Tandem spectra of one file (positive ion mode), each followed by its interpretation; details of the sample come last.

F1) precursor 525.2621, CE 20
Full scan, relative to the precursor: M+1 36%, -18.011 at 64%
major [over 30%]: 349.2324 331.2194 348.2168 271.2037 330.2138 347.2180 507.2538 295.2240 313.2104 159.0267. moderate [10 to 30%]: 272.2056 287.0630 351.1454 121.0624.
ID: Tentative composition C27H41O10+. This scan alone may not settle the call. It comes off at 534 s.
Candidates, with the chance of each: 0.07 CC12CC(=O)C3C(CCC4CC(O)CCC43C)C1CCC2C(=O)COC1OC(C(=O)O)C(O)C(O)C1O as [M+H]+; 0.06 CC12CC(=O)C3C(CCC4CC(OC5OC(C(=O)O)C(O)C(O)C5O)CCC43C)C1CCC2C(=O)CO as [M+H]+; 0.04 Cortolone-3-glucuronide, CC12CC(OC3OC(C(=O)O)C(O)C(O)C3O)CCC1CCC1C2C(=O)CC2(C)C1CCC2(O)C(O)CO as [M+H-H2O]+; 0.83 something else

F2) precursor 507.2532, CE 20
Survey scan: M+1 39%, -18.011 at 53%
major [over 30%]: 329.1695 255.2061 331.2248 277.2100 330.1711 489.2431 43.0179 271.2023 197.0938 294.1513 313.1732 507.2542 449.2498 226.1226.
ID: Tentative composition C27H39O9+. Another ion of the same compound would help confirm this. It comes off at 534 s.

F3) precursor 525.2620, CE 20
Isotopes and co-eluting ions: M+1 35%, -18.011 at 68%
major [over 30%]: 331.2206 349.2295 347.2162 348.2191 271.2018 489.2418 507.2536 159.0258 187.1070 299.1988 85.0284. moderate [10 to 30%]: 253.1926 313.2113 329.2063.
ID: Tentative composition C27H41O10+. This scan alone may not settle the call. It comes off at 535 s.

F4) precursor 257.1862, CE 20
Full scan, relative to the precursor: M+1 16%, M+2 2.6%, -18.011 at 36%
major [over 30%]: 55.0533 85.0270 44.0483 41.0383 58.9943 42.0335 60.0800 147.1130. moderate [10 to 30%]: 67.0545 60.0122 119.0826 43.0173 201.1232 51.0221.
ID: The ion is C18H25O+. This scan alone may not settle the call. Some main peaks are unassigned, so the spectrum may be mixed. It comes off at 535 s.

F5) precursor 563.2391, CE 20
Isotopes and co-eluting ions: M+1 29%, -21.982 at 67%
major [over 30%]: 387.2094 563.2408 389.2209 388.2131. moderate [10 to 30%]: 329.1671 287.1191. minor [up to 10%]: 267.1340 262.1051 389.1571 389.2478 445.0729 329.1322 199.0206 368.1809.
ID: Tentative composition C27H40NaO11+. This scan alone may not settle the call. It comes off at 535 s.

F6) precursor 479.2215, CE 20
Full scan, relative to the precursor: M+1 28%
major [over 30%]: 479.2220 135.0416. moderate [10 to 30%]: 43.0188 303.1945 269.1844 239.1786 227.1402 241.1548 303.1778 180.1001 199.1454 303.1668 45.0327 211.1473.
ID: Tentative composition C25H35O9+. This scan alone may not settle the call. It comes off at 535 s.

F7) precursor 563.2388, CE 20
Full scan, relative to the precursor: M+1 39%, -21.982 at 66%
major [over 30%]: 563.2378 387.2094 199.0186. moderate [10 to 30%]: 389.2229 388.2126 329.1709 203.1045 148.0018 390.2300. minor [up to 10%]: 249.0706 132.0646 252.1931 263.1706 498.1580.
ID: Tentative composition C27H40NaO11+. This scan alone may not settle the call. It comes off at 535 s.

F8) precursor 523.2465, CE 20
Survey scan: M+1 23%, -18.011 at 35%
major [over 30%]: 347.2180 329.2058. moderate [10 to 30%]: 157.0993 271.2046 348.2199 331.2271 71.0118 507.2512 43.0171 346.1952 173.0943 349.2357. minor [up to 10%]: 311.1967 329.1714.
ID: Tentative composition C27H39O10+. This scan alone may not settle the call. It comes off at 535 s.

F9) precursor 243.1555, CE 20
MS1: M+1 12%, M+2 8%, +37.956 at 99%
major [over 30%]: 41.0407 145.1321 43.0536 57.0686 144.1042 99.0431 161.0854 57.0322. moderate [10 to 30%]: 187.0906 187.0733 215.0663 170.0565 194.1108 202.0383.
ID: Tentative composition C13H23O4+. This scan alone may not settle the call. It comes off at 535 s.

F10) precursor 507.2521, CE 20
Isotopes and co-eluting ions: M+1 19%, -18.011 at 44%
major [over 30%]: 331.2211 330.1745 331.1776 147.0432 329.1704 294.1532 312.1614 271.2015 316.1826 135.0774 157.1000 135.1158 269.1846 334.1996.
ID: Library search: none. Formula: undetermined. Losses from the precursor: C6H8O6 to 331.2211. It comes off at 535 s.

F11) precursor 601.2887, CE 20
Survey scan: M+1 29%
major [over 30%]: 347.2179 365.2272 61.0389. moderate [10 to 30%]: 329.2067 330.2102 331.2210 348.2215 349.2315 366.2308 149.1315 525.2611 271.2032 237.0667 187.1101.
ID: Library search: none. Formula: undetermined. It comes off at 536 s.

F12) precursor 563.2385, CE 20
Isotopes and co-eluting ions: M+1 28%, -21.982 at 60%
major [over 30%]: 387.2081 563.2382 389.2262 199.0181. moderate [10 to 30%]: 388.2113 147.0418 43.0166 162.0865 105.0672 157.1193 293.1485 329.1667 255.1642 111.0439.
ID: Tentative composition C27H40NaO11+. This scan alone may not settle the call. It comes off at 536 s.

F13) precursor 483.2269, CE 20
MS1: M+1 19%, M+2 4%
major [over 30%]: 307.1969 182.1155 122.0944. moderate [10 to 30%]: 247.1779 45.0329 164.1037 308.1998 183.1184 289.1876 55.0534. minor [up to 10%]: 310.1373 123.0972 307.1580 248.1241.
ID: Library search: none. Formula: undetermined. Losses from the precursor: C6H8O6 to 307.1969. By mass alone: 55.0534 C4H7+, 45.0329 C2H5O+. It comes off at 536 s.

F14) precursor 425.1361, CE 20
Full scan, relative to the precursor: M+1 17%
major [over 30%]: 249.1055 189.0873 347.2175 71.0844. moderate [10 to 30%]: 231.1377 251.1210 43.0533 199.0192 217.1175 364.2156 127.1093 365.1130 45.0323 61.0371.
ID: Tentative composition C18H26NaO10+. This scan alone may not settle the call. It comes off at 536 s.

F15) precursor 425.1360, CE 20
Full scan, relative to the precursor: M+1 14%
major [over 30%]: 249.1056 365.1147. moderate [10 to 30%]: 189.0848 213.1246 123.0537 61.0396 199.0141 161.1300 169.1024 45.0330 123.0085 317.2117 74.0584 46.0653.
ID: Tentative composition C18H26NaO10+. This scan alone may not settle the call. It comes off at 536 s.

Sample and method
Organism: Homo sapiens
Acquired on: Bruker TIMS tof MS
Sample metadata: extract: untreated raw urine; material: urine; sample source: Urine; chromatography: Reversed phase; Bruker Intensity Solo 1.8 C18-2 (2.1 × 100 mm 1.8 μm 90 Å); factor: Metabolite peak Area
Title: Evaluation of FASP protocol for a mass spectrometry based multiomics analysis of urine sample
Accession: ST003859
